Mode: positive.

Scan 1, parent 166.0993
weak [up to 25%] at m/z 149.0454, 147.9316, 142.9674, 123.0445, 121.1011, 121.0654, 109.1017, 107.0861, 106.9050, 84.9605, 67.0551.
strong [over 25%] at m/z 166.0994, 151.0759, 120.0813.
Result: Small ions: 120.0813 C8H10N+, 109.1017 C8H13+, 107.0861 C8H11+. Formula: undetermined. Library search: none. tR 18.8 min.

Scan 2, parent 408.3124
weak [up to 25%] at m/z 373.2746 [C24H37O3+ (loss of H2O + NH3)], 356.2675, 319.2433 [C24H31+ (loss of H11NO4)], 289.2162, 271.2079, 213.1639, 147.1175, 135.1171, 95.0861 [C7H11+], 92.0538, 75.0271.
strong [over 25%] at m/z 355.2641 [C24H35O2+ (loss of 2 H2O + NH3)], 337.2535 [C24H33O+ (loss of H9NO3)], 243.2113 [C18H27+].
Result: [M+NH4]+ of C24H38O4; a weak lead is 7alpha-hydroxy-3-oxo-5beta-cholan-24-oate, CC(CCC(=O)O)C1CCC2C3C(O)CC4CC(=O)CCC4(C)C3CCC12C or something close to it. Likely class: Steroids and steroid derivatives. Estimated probability 0.65. tR 18.8 min.
Structure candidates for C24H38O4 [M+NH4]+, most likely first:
- 0.30 Apocholic acid, CC(CCC(=O)O)C1CCC2=C3CCC4CC(O)CCC4(C)C3CC(O)C21C
- 0.12 7alpha-hydroxy-3-oxo-5beta-cholan-24-oate, CC(CCC(=O)O)C1CCC2C3C(O)CC4CC(=O)CCC4(C)C3CCC12C
- 0.58 something else

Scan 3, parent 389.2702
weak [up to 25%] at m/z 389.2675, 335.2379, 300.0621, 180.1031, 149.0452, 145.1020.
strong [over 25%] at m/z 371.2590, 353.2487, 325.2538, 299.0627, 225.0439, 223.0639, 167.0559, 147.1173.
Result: Reads as siloxane background ion. Possibly formed in the source. Estimated probability 0.95. tR 18.8 min.

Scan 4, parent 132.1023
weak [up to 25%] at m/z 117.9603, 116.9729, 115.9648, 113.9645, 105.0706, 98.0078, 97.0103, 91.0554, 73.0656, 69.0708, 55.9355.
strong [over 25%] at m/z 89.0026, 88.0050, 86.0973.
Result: Ion C6H14NO2+, likely [M+H]+ of C6H13NO2; structure open. Some main peaks are unassigned, so the spectrum may be mixed. tR 18.8 min.

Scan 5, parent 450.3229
weak [up to 25%] at m/z 373.2750 [C24H37O3+ (loss of C2H7NO2)], 356.2667, 319.2430 [C24H31+], 285.2238 [C20H29O+], 247.1705, 241.1587, 223.1493, 213.1644 [C16H21+], 161.1329, 159.1168 [C12H15+], 107.0862.
strong [over 25%] at m/z 355.2639 [C24H35O2+ (loss of C2H9NO3)], 337.2534 [C24H33O+], 60.0454.
Result: Tentative composition C26H44NO5+. Likely class: Steroids and steroid derivatives. Estimated probability 0.78. tR 18.9 min.

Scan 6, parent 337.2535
weak [up to 25%] at m/z 299.0630, 267.2108, 229.1592 [C16H21O+], 213.1651 [C16H21+], 211.1484 [C16H19+], 159.1179 [C12H15+], 123.0810 [C8H11O+], 121.1015 [C9H13+], 109.1019 [C8H13+], 107.0863 [C8H11+], 95.0863 [C7H11+].
strong [over 25%] at m/z 337.2548 [C24H33O+ precursor], 319.2438 [C24H31+ (loss of H2O)], 223.0643.
Result: Tentative composition C24H33O+. Possibly formed in the source. Estimated probability 0.59. tR 18.9 min.

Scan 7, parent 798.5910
weak [up to 25%] at m/z 408.3137 [C24H42NO4+], 356.2671, 319.2428, 213.1645.
strong [over 25%] at m/z 373.2747 [C24H37O3+], 355.2643 [C24H35O2+], 337.2536 [C24H33O+].
Result: Tentative composition C48H80NO8+. This ion alone may not settle the call. Estimated probability 0.55. tR 18.9 min.

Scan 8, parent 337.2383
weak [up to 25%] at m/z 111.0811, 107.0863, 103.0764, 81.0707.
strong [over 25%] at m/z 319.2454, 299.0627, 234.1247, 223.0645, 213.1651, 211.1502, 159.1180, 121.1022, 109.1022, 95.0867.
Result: Tentative composition C20H33O4+. tR 18.9 min.

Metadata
Species: Mus musculus
Acquired on: Q-Exactive
Study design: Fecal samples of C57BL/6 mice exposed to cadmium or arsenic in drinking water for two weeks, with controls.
Run details: time: 2 weeks exposure; material: feces; strain: C57BL/6; method: nanoLC Q-Exactive positive DDA; medium: drinking water
Study: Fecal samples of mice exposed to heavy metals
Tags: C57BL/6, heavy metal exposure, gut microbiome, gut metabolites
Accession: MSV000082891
